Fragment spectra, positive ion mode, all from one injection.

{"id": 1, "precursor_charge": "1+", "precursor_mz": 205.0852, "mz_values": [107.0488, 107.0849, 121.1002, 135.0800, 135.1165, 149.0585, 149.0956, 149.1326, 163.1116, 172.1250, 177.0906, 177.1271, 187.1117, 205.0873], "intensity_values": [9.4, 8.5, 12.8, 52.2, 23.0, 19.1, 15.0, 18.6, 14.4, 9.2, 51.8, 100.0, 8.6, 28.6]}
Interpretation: Fragments with one fitting formula: 149.0956 C10H13O+, 135.0800 C9H11O+, 107.0849 C8H11+, 107.0488 C7H7O+. Formula: undetermined. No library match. tR 13.1 min.

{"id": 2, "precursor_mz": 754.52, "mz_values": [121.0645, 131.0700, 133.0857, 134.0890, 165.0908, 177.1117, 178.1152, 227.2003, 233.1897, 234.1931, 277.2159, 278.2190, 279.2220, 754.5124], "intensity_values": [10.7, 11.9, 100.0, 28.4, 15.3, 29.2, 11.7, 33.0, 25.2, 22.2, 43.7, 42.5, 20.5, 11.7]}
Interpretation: Fragments with one fitting formula: 133.0857 C6H13O3+, 131.0700 C6H11O3+, 121.0645 C8H9O+. Often a marker: 133.0857 (polyethylene glycol unit); isomers are possible. Formula: undetermined. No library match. tR 12.7 min.

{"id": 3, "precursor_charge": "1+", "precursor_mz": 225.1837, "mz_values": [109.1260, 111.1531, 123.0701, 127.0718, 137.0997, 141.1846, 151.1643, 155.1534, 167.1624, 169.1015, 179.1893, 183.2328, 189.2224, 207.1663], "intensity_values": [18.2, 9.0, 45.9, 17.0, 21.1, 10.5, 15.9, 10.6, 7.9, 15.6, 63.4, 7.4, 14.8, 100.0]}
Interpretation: Fragments with one fitting formula: 155.1534 C9H19N2+. Formula: undetermined. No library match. tR 12.5 min.

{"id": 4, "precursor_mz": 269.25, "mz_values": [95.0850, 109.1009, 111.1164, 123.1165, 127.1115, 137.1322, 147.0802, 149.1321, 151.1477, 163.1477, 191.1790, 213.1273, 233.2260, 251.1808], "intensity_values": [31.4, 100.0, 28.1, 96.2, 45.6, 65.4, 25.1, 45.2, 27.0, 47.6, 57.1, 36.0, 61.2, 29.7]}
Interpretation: Formula: undetermined. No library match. tR 12.7 min.

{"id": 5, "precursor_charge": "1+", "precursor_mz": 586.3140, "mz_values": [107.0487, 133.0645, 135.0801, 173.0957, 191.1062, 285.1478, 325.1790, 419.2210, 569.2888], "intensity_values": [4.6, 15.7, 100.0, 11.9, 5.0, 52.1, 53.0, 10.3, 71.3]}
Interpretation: Fragments with one fitting formula: 135.0801 C9H11O+. Formula: undetermined. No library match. tR 12.9 min.

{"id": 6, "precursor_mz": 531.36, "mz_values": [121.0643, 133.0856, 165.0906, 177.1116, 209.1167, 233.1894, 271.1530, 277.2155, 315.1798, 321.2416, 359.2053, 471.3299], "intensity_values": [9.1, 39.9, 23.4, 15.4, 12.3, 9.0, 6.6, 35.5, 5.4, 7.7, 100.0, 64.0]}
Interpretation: Fragments with one fitting formula: 133.0856 C6H13O3+, 121.0643 C8H9O+. Often a marker: 133.0856 (polyethylene glycol unit); isomers are possible. Formula: undetermined. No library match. tR 13.4 min.

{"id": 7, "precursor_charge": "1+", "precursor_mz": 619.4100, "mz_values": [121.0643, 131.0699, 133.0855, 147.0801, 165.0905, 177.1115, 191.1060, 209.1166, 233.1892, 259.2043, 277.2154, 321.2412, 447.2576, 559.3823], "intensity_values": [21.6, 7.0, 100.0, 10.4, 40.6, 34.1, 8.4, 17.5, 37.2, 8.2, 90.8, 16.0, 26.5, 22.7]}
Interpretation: Fragments with one fitting formula: 133.0855 C6H13O3+, 131.0699 C6H11O3+, 121.0643 C8H9O+. Often a marker: 133.0855 (polyethylene glycol unit); isomers are possible. Formula: undetermined. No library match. tR 12.9 min.

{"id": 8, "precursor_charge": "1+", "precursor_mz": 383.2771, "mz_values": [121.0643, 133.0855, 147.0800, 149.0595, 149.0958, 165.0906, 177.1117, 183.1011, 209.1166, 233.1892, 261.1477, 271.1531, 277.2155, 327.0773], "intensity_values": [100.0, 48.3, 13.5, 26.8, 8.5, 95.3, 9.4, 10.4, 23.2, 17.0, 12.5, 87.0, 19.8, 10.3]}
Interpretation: Fragments with one fitting formula: 149.0958 C10H13O+, 133.0855 C6H13O3+, 121.0643 C8H9O+. Often a marker: 133.0855 (polyethylene glycol unit); isomers are possible. Formula: undetermined. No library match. tR 13.2 min.

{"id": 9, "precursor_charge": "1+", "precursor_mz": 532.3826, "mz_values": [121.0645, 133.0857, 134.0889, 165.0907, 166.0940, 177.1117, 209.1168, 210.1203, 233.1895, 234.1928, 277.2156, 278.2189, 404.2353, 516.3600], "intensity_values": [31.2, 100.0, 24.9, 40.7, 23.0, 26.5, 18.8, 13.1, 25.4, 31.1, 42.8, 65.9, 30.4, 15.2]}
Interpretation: Fragments with one fitting formula: 133.0857 C6H13O3+, 121.0645 C8H9O+. Often a marker: 133.0857 (polyethylene glycol unit); isomers are possible. Formula: undetermined. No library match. tR 13.1 min.

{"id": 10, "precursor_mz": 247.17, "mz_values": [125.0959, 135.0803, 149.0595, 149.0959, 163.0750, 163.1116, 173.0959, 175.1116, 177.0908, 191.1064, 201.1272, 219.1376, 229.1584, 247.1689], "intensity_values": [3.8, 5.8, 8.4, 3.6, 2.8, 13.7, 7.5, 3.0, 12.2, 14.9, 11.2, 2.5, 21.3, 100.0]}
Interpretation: Fragments with one fitting formula: 163.1116 C11H15O+, 149.0959 C10H13O+, 135.0803 C9H11O+, 125.0959 C8H13O+. Formula: undetermined. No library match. tR 12.7 min.

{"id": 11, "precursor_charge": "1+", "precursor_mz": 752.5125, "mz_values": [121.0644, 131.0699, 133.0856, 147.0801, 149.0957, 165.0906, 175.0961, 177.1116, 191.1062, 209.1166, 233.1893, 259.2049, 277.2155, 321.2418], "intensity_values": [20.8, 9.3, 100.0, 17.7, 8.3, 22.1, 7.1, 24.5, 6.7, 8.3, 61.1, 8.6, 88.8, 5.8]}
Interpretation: Fragments with one fitting formula: 149.0957 C10H13O+, 133.0856 C6H13O3+, 131.0699 C6H11O3+, 121.0644 C8H9O+. Often a marker: 133.0856 (polyethylene glycol unit); isomers are possible. Formula: undetermined. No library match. tR 12.4 min.

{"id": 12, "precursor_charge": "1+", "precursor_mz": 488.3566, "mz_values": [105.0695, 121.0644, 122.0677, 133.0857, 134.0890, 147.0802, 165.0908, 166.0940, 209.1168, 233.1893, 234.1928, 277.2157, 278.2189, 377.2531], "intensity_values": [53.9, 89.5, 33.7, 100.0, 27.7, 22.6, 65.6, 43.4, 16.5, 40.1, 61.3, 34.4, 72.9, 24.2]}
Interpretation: Fragments with one fitting formula: 133.0857 C6H13O3+, 121.0644 C8H9O+, 105.0695 C8H9+. Often a marker: 133.0857 (polyethylene glycol unit); isomers are possible. Formula: undetermined. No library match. tR 12.6 min.

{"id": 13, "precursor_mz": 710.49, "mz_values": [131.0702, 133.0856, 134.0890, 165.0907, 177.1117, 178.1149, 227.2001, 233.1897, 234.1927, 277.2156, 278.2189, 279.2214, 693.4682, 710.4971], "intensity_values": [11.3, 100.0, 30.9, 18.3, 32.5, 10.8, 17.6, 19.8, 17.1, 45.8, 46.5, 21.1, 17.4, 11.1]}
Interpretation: Fragments with one fitting formula: 133.0856 C6H13O3+, 131.0702 C6H11O3+. Often a marker: 133.0856 (polyethylene glycol unit); isomers are possible. Formula: undetermined. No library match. tR 12.8 min.

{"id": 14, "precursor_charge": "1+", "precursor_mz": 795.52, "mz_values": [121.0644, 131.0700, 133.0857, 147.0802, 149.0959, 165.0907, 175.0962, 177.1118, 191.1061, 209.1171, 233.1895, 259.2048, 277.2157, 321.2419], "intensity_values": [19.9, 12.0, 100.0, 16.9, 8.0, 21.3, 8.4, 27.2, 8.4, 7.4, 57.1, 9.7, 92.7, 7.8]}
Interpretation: Fragments with one fitting formula: 149.0959 C10H13O+, 133.0857 C6H13O3+, 131.0700 C6H11O3+, 121.0644 C8H9O+. Often a marker: 133.0857 (polyethylene glycol unit); isomers are possible. Formula: undetermined. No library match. tR 12.4 min.

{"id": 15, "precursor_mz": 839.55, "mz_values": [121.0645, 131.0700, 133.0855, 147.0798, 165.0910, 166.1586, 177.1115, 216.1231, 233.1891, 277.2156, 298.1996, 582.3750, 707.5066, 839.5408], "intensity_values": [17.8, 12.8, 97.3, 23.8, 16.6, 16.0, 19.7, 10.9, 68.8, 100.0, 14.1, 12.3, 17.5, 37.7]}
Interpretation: Fragments with one fitting formula: 166.1586 C11H20N+, 165.0910 C10H13O2+, 133.0855 C6H13O3+, 131.0700 C6H11O3+, 121.0645 C8H9O+. Often a marker: 133.0855 (polyethylene glycol unit); isomers are possible. Formula: undetermined. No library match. tR 12.3 min.

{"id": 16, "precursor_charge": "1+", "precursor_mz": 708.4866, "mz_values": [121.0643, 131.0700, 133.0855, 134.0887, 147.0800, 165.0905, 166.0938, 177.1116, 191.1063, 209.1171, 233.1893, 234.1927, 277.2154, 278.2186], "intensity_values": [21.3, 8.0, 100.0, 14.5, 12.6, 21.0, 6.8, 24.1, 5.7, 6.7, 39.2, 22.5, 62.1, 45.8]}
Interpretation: Fragments with one fitting formula: 133.0855 C6H13O3+, 131.0700 C6H11O3+, 121.0643 C8H9O+. Often a marker: 133.0855 (polyethylene glycol unit); isomers are possible. Formula: undetermined. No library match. tR 13.0 min.

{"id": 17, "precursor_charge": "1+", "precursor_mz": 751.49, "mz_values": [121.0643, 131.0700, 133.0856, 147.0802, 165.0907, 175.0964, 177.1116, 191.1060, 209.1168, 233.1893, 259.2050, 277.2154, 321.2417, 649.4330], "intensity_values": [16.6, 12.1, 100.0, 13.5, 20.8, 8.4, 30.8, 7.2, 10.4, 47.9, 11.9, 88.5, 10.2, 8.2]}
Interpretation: Fragments with one fitting formula: 133.0856 C6H13O3+, 131.0700 C6H11O3+, 121.0643 C8H9O+. Often a marker: 133.0856 (polyethylene glycol unit); isomers are possible. Formula: undetermined. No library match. tR 12.5 min.

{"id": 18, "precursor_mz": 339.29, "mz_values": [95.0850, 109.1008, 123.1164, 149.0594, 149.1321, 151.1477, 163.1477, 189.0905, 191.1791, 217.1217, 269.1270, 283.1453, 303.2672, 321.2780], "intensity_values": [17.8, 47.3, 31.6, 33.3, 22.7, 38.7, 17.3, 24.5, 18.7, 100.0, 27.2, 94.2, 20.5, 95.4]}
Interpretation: Fragments with one fitting formula: 163.1477 C12H19+, 151.1477 C11H19+, 149.1321 C11H17+, 123.1164 C9H15+, 109.1008 C8H13+, 95.0850 C7H11+. Formula: undetermined. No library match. tR 13.0 min.

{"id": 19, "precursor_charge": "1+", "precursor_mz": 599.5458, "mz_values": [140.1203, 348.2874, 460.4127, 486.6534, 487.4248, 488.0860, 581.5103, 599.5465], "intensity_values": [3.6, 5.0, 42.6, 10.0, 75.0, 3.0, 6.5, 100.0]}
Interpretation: Formula: undetermined. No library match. tR 12.3 min.

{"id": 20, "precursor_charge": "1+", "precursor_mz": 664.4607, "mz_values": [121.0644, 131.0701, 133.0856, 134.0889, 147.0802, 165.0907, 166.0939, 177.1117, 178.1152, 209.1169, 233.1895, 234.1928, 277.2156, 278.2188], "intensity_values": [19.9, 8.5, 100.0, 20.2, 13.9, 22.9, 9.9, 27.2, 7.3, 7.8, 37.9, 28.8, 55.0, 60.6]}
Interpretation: Fragments with one fitting formula: 133.0856 C6H13O3+, 131.0701 C6H11O3+, 121.0644 C8H9O+. Often a marker: 133.0856 (polyethylene glycol unit); isomers are possible. Formula: undetermined. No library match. tR 12.2 min.

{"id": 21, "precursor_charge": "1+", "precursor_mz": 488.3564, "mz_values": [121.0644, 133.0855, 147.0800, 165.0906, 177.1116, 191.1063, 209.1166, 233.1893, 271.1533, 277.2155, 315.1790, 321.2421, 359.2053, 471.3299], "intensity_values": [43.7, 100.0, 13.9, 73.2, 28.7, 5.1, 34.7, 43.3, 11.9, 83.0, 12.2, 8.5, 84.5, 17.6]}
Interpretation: Fragments with one fitting formula: 133.0855 C6H13O3+, 121.0644 C8H9O+. Often a marker: 133.0855 (polyethylene glycol unit); isomers are possible. Formula: undetermined. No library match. tR 13.0 min.

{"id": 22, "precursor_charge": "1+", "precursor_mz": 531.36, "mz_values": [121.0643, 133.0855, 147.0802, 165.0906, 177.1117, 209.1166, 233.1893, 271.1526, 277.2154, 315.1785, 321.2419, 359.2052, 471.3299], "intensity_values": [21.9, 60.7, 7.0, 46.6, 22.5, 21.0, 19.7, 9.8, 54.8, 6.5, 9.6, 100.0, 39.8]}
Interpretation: Fragments with one fitting formula: 133.0855 C6H13O3+, 121.0643 C8H9O+. Often a marker: 133.0855 (polyethylene glycol unit); isomers are possible. Formula: undetermined. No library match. tR 12.4 min.

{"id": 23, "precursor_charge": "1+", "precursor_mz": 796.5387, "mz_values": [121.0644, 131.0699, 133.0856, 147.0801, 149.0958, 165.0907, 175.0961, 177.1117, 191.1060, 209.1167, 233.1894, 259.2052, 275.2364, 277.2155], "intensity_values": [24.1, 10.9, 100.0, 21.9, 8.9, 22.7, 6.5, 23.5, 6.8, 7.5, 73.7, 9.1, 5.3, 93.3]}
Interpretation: Fragments with one fitting formula: 149.0958 C10H13O+, 133.0856 C6H13O3+, 131.0699 C6H11O3+, 121.0644 C8H9O+. Often a marker: 133.0856 (polyethylene glycol unit); isomers are possible. Formula: undetermined. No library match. tR 12.2 min.

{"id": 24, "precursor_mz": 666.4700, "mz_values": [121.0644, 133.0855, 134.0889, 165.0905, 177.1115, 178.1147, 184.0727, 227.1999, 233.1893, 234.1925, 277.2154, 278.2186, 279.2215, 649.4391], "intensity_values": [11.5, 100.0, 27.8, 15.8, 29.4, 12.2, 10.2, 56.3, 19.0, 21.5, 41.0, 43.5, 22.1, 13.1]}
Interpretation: Fragments with one fitting formula: 133.0855 C6H13O3+, 121.0644 C8H9O+. Often a marker: 133.0855 (polyethylene glycol unit); isomers are possible. Formula: undetermined. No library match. tR 13.3 min.

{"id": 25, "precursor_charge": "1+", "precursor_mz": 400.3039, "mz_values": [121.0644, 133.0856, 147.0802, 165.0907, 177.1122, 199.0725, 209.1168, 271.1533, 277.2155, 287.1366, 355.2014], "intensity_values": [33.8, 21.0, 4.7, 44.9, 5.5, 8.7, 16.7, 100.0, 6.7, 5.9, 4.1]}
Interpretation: Fragments with one fitting formula: 133.0856 C6H13O3+, 121.0644 C8H9O+. Often a marker: 133.0856 (polyethylene glycol unit); isomers are possible. Formula: undetermined. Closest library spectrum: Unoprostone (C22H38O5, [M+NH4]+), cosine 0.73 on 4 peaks; too weak to name it. tR 13.0 min.

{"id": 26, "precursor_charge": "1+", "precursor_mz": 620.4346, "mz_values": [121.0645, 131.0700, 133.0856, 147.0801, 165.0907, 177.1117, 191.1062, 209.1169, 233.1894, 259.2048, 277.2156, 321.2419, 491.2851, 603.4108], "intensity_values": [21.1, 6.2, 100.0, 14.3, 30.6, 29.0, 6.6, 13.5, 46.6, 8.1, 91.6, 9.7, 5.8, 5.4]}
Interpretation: Fragments with one fitting formula: 133.0856 C6H13O3+, 131.0700 C6H11O3+, 121.0645 C8H9O+. Often a marker: 133.0856 (polyethylene glycol unit); isomers are possible. Formula: undetermined. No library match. tR 12.8 min.

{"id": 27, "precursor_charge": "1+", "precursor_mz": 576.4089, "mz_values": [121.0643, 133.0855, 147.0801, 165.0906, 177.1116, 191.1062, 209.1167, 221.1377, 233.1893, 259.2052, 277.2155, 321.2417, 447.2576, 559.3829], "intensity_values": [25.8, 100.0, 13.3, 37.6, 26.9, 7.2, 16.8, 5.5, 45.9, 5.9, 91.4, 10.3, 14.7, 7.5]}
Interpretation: Fragments with one fitting formula: 133.0855 C6H13O3+, 121.0643 C8H9O+. Often a marker: 133.0855 (polyethylene glycol unit); isomers are possible. Formula: undetermined. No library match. tR 13.2 min.

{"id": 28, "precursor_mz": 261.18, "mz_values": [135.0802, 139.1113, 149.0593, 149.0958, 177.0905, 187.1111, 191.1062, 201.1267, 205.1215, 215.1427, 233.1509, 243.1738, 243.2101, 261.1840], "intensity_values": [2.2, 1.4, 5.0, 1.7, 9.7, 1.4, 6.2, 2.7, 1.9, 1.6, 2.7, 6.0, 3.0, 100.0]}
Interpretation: Fragments with one fitting formula: 139.1113 C9H15O+. Formula: undetermined. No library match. tR 12.8 min.

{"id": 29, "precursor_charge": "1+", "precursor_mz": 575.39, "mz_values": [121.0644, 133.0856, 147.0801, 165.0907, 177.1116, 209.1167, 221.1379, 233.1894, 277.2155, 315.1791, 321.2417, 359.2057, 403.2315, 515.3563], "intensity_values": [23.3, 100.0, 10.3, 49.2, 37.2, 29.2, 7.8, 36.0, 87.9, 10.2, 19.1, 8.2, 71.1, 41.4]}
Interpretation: Fragments with one fitting formula: 133.0856 C6H13O3+, 121.0644 C8H9O+. Often a marker: 133.0856 (polyethylene glycol unit); isomers are possible. Formula: undetermined. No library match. tR 13.2 min.

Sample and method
Sample origin: Homo sapiens
Mass spectrometer: LTQ Orbitrap Velos
Preparation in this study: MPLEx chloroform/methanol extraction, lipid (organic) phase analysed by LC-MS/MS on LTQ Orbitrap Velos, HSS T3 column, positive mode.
This injection: extract: MPLEx chloroform phase (lipids); time: 36 h; material: primary human microvascular endothelial cells; treatment: mock infection; method: lipidomics, positive mode, HSS T3 column, LTQ Orbitrap Velos
Title: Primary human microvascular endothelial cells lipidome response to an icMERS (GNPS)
Keywords: omics, lipidomics, MERS-CoV
MassIVE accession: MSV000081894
